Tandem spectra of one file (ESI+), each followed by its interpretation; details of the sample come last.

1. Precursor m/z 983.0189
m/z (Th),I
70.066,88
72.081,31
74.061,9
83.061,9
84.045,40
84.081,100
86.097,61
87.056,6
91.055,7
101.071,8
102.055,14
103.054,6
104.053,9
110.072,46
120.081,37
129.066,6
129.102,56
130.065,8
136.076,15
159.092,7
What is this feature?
Fragments with one fitting formula: 159.092 C10H11N2+, 136.076 C8H10NO+, 130.065 C9H8N+, 129.102 C6H13N2O+, 129.066 C5H9N2O2+, 120.081 C8H10N+, 110.072 C5H8N3+, 103.054 C8H7+, 102.055 C4H8NO2+, 101.071 C4H9N2O+, 91.055 C7H7+, 87.056 C3H7N2O+, 86.097 C5H12N+, 84.081 C5H10N+, 84.045 C4H6NO+, 83.061 C4H7N2+, 74.061 C3H8NO+, 72.081 C4H10N+, 70.066 C4H8N+. Retention 365 s.

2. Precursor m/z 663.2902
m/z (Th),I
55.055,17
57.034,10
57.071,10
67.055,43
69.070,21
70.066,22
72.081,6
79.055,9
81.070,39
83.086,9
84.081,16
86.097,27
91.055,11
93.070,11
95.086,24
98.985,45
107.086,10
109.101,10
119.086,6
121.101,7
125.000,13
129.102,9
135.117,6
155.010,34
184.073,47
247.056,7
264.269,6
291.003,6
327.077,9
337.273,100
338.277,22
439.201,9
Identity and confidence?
Fragments with one fitting formula: 135.117 C10H15+, 129.102 C6H13N2O+, 119.086 C9H11+, 109.101 C8H13+, 107.086 C8H11+, 95.086 C7H11+, 93.070 C7H9+, 91.055 C7H7+, 86.097 C5H12N+, 84.081 C5H10N+, 83.086 C6H11+, 81.070 C6H9+, 79.055 C6H7+, 72.081 C4H10N+, 70.066 C4H8N+, 69.070 C5H9+, 67.055 C5H7+, 57.034 C3H5O+. Retention 346 s.

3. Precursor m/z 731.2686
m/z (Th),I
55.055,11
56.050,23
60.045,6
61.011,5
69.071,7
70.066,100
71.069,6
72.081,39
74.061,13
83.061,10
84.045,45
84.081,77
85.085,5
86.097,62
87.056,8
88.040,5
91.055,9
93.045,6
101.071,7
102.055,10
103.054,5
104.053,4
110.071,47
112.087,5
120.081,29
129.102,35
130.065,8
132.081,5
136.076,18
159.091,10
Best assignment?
Fragments with one fitting formula: 136.076 C8H10NO+, 132.081 C9H10N+, 130.065 C9H8N+, 129.102 C6H13N2O+, 120.081 C8H10N+, 110.071 C5H8N3+, 103.054 C8H7+, 102.055 C4H8NO2+, 101.071 C4H9N2O+, 93.045 C5H5N2+, 91.055 C7H7+, 88.040 C3H6NO2+, 87.056 C3H7N2O+, 86.097 C5H12N+, 84.081 C5H10N+, 84.045 C4H6NO+, 83.061 C4H7N2+, 74.061 C3H8NO+, 72.081 C4H10N+, 70.066 C4H8N+, 69.071 C5H9+, 56.050 C3H6N+, 55.055 C4H7+. Retention 363 s.

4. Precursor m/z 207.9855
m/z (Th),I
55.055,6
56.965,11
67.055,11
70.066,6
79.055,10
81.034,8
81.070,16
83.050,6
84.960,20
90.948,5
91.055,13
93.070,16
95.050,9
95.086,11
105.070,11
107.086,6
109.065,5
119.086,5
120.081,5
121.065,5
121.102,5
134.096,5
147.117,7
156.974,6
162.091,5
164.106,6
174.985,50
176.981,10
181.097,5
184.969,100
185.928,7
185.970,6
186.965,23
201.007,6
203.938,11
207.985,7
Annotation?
Not annotated. Retention 450 s.

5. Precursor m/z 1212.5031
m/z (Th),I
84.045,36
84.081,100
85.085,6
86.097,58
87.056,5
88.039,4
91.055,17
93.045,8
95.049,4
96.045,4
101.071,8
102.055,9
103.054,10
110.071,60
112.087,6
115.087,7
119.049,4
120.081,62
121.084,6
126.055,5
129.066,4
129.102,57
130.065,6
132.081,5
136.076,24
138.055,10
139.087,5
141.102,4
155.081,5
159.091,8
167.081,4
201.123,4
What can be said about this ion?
Fragments with one fitting formula: 139.087 C7H11N2O+, 138.055 C7H8NO2+, 136.076 C8H10NO+, 132.081 C9H10N+, 130.065 C9H8N+, 129.102 C6H13N2O+, 120.081 C8H10N+, 115.087 C5H11N2O+, 112.087 C5H10N3+, 110.071 C5H8N3+, 103.054 C8H7+, 102.055 C4H8NO2+, 101.071 C4H9N2O+, 93.045 C5H5N2+, 91.055 C7H7+, 86.097 C5H12N+, 84.081 C5H10N+, 84.045 C4H6NO+. Retention 360 s.

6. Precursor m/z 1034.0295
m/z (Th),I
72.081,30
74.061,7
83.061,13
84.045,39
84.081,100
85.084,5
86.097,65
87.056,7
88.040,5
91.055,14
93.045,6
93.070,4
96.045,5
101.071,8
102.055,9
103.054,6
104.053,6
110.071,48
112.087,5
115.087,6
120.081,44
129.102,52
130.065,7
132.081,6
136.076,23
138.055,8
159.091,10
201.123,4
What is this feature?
Fragments with one fitting formula: 138.055 C7H8NO2+, 136.076 C8H10NO+, 132.081 C9H10N+, 130.065 C9H8N+, 129.102 C6H13N2O+, 120.081 C8H10N+, 115.087 C5H11N2O+, 112.087 C5H10N3+, 110.071 C5H8N3+, 103.054 C8H7+, 102.055 C4H8NO2+, 101.071 C4H9N2O+, 93.045 C5H5N2+, 91.055 C7H7+, 87.056 C3H7N2O+, 86.097 C5H12N+, 84.081 C5H10N+, 84.045 C4H6NO+, 83.061 C4H7N2+, 74.061 C3H8NO+, 72.081 C4H10N+. Retention 352 s.

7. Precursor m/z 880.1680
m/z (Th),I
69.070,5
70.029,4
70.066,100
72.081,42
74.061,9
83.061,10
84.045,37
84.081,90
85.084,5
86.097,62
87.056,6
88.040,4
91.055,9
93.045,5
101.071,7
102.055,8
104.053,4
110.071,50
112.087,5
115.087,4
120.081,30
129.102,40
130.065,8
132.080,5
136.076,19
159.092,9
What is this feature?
Fragments with one fitting formula: 159.092 C10H11N2+, 136.076 C8H10NO+, 130.065 C9H8N+, 129.102 C6H13N2O+, 120.081 C8H10N+, 110.071 C5H8N3+, 102.055 C4H8NO2+, 101.071 C4H9N2O+, 93.045 C5H5N2+, 91.055 C7H7+, 87.056 C3H7N2O+, 86.097 C5H12N+, 84.081 C5H10N+, 84.045 C4H6NO+, 83.061 C4H7N2+, 74.061 C3H8NO+, 72.081 C4H10N+, 70.066 C4H8N+, 69.070 C5H9+. Retention 363 s.

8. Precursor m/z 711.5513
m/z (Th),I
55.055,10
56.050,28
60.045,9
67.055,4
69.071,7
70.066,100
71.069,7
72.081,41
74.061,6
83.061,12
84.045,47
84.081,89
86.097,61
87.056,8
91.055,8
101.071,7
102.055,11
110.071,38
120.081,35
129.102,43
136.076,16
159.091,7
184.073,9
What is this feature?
Formula candidates: C40H75N2O8+ (91% of fragment height). Assuming C40H75N2O8+: fragment formulas: 159.091 C10H11N2+, 136.076 C8H10NO+, 129.102 C6H13N2O+, 120.081 C8H10N+, 102.055 C4H8NO2+, 101.071 C4H9N2O+, 91.055 C7H7+, 87.056 C3H7N2O+, 86.097 C5H12N+, 84.081 C5H10N+, 84.045 C4H6NO+, 83.061 C4H7N2+, 74.061 C3H8NO+, 72.081 C4H10N+, 70.066 C4H8N+, 69.071 C5H9+, 67.055 C5H7+, 60.045 C2H6NO+, 56.050 C3H6N+, 55.055 C4H7+. Retention 354 s.

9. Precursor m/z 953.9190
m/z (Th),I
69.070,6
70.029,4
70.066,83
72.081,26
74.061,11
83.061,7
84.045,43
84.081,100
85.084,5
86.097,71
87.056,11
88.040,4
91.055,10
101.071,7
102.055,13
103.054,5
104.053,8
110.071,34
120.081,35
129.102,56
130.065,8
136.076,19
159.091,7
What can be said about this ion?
Fragments with one fitting formula: 159.091 C10H11N2+, 136.076 C8H10NO+, 130.065 C9H8N+, 129.102 C6H13N2O+, 120.081 C8H10N+, 110.071 C5H8N3+, 103.054 C8H7+, 102.055 C4H8NO2+, 101.071 C4H9N2O+, 91.055 C7H7+, 87.056 C3H7N2O+, 86.097 C5H12N+, 84.081 C5H10N+, 84.045 C4H6NO+, 83.061 C4H7N2+, 74.061 C3H8NO+, 72.081 C4H10N+, 70.066 C4H8N+, 69.070 C5H9+. Retention 353 s.

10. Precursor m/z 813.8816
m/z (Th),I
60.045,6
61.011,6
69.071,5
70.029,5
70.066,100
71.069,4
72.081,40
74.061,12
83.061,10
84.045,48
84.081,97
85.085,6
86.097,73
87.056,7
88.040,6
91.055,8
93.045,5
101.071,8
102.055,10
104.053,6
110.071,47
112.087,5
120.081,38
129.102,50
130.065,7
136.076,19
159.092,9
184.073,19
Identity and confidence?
Fragments with one fitting formula: 159.092 C10H11N2+, 136.076 C8H10NO+, 129.102 C6H13N2O+, 120.081 C8H10N+, 112.087 C5H10N3+, 110.071 C5H8N3+, 102.055 C4H8NO2+, 101.071 C4H9N2O+, 93.045 C5H5N2+, 91.055 C7H7+, 88.040 C3H6NO2+, 87.056 C3H7N2O+, 86.097 C5H12N+, 84.081 C5H10N+, 84.045 C4H6NO+, 83.061 C4H7N2+, 74.061 C3H8NO+, 72.081 C4H10N+, 70.066 C4H8N+, 70.029 C3H4NO+, 69.071 C5H9+, 60.045 C2H6NO+. Retention 365 s.

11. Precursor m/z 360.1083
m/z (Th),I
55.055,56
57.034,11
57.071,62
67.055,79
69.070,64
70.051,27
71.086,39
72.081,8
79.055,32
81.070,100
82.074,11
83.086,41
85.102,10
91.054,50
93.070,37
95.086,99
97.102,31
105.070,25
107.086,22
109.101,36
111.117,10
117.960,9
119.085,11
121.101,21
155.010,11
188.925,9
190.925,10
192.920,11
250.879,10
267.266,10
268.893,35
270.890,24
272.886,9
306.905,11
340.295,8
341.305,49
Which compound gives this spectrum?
Fragments with one fitting formula: 119.085 C9H11+, 111.117 C8H15+, 109.101 C8H13+, 107.086 C8H11+, 105.070 C8H9+, 97.102 C7H13+, 95.086 C7H11+, 93.070 C7H9+, 91.054 C7H7+, 85.102 C6H13+, 83.086 C6H11+, 81.070 C6H9+, 79.055 C6H7+, 72.081 C4H10N+, 71.086 C5H11+, 69.070 C5H9+, 67.055 C5H7+, 57.034 C3H5O+, 55.055 C4H7+. Formula candidates: C18H18NO7+ (77% of fragment height). Retention 347 s.

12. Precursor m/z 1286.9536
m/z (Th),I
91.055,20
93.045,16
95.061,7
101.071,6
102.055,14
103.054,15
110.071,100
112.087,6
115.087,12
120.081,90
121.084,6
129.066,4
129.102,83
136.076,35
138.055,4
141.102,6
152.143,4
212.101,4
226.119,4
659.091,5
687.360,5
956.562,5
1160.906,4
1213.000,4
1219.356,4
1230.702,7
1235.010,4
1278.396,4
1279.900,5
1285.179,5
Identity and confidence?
Fragments with one fitting formula: 141.102 C7H13N2O+, 136.076 C8H10NO+, 129.102 C6H13N2O+, 120.081 C8H10N+, 115.087 C5H11N2O+, 112.087 C5H10N3+, 110.071 C5H8N3+, 103.054 C8H7+, 102.055 C4H8NO2+, 101.071 C4H9N2O+, 95.061 C5H7N2+, 93.045 C5H5N2+, 91.055 C7H7+. Retention 365 s.

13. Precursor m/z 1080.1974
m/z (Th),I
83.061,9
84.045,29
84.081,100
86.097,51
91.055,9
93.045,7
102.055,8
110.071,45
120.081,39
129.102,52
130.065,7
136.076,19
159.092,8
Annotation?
Fragments with one fitting formula: 159.092 C10H11N2+, 130.065 C9H8N+, 129.102 C6H13N2O+, 120.081 C8H10N+, 110.071 C5H8N3+, 102.055 C4H8NO2+, 93.045 C5H5N2+, 91.055 C7H7+, 86.097 C5H12N+, 84.081 C5H10N+, 84.045 C4H6NO+, 83.061 C4H7N2+. Retention 365 s.

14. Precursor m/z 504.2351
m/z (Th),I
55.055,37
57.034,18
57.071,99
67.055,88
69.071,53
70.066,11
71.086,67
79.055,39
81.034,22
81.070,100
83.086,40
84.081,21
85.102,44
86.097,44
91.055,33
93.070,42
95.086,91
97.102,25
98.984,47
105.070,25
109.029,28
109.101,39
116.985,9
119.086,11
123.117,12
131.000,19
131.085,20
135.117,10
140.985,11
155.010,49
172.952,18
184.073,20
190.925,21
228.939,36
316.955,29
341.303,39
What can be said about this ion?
Fragments with one fitting formula: 135.117 C10H15+, 131.085 C10H11+, 123.117 C9H15+, 119.086 C9H11+, 109.101 C8H13+, 109.029 C6H5O2+, 105.070 C8H9+, 97.102 C7H13+, 95.086 C7H11+, 93.070 C7H9+, 91.055 C7H7+, 86.097 C5H12N+, 85.102 C6H13+, 84.081 C5H10N+, 83.086 C6H11+, 81.070 C6H9+, 81.034 C5H5O+, 79.055 C6H7+, 71.086 C5H11+, 70.066 C4H8N+, 69.071 C5H9+, 67.055 C5H7+, 57.071 C4H9+, 57.034 C3H5O+. Formula candidates: C23H39NO9P+ (83% of fragment height). Retention 345 s.

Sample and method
Instrument: Q Exactive Plus
Run type: blank
Method: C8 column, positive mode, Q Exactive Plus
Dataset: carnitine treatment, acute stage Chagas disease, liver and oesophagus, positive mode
